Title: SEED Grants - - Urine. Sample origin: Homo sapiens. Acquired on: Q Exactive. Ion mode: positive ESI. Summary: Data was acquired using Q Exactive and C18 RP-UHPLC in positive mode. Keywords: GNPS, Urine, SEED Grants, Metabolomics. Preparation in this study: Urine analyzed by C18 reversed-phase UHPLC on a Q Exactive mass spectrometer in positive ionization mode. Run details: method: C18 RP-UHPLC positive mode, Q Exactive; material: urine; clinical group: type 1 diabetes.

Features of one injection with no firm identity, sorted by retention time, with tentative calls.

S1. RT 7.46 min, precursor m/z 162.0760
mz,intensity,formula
56.0499,10,C3H6N+ (C3H6O4 lost)
61.0400,17,
69.0337,10,C4H5O+ (C2H7NO3 lost)
74.0603,38,C3H8NO+ (C3H4O3 lost)
76.0395,21,C2H6NO2+ (C4H6O2 lost)
87.0440,5,C4H7O2+ (C2H5NO2 lost)
89.0182,22,
91.0542,25,
91.9640,4,
98.0236,99,C4H4NO2+ (C2H8O2 lost)
98.0600,6,C5H8NO+ (CH2O2 + H2O lost)
102.0548,20,C4H8NO2+ (C2H4O2 lost)
105.0335,100,
107.0288,16,
114.9800,5,
116.0705,5,C5H10NO2+ (CH2O2 lost)
119.0174,4,
119.0854,5,
120.0655,35,C4H10NO3+ (C2H2O lost)
126.0550,5,C6H8NO2+ (2 H2O lost)
132.9692,12,
132.9904,12,
134.0595,5,
135.0076,5,
135.0912,4,
144.0655,17,C6H10NO3+ (H2O lost)
150.9798,6,
162.0765,6,precursor
ID: Ion C6H12NO4+, likely [M+H]+ of C6H11NO4; structure open. (p = 0.96).
Structure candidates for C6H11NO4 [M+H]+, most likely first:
  N-acetyl-threonine, CC(=O)NC(C(=O)O)C(C)O: 0.06
  3-hydroxybutyroyl glycine, CC(O)CC(=O)NCC(=O)O: 0.04
  other: 0.90

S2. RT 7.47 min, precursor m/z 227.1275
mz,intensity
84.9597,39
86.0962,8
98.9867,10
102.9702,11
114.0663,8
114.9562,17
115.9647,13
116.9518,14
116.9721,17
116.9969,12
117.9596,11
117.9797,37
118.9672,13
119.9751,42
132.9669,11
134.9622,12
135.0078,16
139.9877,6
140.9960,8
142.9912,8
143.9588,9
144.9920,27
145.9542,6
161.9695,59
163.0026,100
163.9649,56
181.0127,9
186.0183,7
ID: Best ion formula, uncertain: C12H19O4+. The call may need more than this one scan. Some main peaks are unassigned, so the spectrum may be mixed.

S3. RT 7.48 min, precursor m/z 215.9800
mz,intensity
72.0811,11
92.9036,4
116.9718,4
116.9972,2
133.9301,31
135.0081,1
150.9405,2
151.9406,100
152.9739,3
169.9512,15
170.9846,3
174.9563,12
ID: Likely inorganic or metal-containing ion. (p = 0.80)

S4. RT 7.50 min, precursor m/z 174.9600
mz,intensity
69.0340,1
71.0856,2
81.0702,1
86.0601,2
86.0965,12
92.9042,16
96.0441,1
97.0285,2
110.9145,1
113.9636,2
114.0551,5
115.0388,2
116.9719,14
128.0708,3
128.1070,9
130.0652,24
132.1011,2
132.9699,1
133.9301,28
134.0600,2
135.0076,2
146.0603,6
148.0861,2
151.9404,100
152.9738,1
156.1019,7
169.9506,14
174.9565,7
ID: Likely inorganic or metal-containing ion. A better scan would help confirm this. (p = 0.78)

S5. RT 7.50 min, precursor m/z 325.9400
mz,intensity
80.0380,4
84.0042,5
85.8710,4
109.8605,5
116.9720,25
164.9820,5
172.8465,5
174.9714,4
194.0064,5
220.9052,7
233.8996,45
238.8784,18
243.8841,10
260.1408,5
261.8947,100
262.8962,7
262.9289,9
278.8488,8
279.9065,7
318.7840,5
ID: Likely inorganic or metal-containing ion. (p = 0.80)

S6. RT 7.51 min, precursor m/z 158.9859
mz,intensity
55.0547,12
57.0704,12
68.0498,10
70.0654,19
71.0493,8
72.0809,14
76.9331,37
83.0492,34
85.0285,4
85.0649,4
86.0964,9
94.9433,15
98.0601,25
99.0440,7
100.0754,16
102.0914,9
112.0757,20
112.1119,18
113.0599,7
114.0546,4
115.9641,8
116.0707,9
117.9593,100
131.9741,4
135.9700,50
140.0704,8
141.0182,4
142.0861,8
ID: Likely inorganic or metal-containing ion. A better scan would help confirm this. (p = 0.78)

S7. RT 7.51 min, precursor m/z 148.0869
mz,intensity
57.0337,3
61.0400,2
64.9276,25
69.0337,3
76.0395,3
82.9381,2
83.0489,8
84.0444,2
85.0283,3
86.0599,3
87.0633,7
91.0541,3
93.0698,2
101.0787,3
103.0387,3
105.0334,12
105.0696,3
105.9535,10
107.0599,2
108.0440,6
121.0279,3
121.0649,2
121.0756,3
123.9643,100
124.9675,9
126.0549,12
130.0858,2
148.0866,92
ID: Best ion formula, uncertain: C8H10N3+. This ion alone may not settle the call. Some main peaks are unassigned, so the spectrum may be mixed.

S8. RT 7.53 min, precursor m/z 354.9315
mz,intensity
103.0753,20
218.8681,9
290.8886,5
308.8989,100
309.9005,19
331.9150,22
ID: Likely inorganic or metal-containing ion. (p = 0.80)

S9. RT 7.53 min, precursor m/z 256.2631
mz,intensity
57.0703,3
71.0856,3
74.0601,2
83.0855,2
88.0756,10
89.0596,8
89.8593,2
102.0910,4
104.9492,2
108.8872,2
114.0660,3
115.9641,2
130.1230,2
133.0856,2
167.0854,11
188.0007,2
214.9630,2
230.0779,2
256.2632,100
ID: Ion C16H34NO+, likely [M+H]+ of C16H33NO; structure open.

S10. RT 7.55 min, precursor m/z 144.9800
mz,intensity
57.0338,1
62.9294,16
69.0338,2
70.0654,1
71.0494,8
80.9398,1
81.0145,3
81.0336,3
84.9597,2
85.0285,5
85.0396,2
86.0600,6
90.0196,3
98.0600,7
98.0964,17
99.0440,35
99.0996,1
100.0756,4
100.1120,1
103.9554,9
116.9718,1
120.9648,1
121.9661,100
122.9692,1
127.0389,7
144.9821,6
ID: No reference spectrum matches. No formula scored well.

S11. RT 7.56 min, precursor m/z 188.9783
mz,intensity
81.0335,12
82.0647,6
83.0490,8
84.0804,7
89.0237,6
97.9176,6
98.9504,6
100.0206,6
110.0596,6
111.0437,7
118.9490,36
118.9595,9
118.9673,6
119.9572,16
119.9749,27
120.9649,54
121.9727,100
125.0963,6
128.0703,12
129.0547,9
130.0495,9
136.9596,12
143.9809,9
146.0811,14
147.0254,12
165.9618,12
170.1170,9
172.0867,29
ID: Likely inorganic or metal-containing ion. A better scan would help confirm this. (p = 0.78)

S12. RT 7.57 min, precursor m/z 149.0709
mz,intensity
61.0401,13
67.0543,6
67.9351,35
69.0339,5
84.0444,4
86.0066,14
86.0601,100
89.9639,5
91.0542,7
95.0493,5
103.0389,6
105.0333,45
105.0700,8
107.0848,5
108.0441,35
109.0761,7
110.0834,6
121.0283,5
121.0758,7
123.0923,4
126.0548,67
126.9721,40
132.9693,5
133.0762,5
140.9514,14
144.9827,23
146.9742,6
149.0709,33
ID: Best ion formula, uncertain: C8H9N2O+.

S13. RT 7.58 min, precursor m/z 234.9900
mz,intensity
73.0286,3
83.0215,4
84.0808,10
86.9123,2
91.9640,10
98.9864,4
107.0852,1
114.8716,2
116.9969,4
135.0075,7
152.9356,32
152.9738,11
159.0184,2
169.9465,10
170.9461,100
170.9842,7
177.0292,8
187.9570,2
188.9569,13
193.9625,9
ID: Likely inorganic or metal-containing ion. (p = 0.80)

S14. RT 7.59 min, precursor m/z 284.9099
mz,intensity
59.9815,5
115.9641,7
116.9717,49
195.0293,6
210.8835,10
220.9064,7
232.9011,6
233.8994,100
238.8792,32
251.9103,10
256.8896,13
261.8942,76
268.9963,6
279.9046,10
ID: Likely inorganic or metal-containing ion. (p = 0.80)

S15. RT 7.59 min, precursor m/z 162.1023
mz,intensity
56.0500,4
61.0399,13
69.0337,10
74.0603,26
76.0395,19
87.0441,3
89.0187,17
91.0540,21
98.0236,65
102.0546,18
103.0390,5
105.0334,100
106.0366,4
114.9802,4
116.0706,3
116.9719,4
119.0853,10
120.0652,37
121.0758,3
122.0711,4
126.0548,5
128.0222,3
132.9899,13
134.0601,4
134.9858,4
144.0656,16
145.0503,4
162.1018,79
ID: Best ion formula, uncertain: C9H12N3+. The call may need more than this one scan.

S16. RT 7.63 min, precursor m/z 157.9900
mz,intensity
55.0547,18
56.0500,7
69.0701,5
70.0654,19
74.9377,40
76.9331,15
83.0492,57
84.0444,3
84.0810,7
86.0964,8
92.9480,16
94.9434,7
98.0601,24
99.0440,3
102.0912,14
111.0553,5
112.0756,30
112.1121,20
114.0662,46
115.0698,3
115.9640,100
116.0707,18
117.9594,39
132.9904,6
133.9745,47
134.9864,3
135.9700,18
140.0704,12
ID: Likely inorganic or metal-containing ion. A better scan would help confirm this. (p = 0.78)

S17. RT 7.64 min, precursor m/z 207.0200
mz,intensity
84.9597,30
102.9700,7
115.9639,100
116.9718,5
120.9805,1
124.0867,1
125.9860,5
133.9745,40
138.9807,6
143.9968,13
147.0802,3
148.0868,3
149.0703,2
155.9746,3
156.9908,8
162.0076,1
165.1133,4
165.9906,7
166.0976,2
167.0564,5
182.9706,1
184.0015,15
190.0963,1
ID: Likely inorganic or metal-containing ion. (p = 0.80)

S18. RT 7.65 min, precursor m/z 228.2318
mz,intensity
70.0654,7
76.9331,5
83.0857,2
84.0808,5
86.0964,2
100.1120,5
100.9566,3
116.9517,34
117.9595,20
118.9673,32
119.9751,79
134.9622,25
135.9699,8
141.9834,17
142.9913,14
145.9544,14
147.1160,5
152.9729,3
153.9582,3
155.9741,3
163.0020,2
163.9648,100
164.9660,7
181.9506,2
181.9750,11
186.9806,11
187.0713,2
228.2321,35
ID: Likely inorganic or metal-containing ion. (p = 0.80)

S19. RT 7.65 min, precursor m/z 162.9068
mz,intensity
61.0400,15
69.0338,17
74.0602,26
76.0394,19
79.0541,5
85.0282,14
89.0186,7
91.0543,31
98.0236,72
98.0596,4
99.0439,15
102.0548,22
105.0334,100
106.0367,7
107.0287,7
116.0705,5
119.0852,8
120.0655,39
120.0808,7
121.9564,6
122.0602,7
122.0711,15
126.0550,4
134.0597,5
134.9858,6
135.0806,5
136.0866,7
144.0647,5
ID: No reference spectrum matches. No formula scored well.
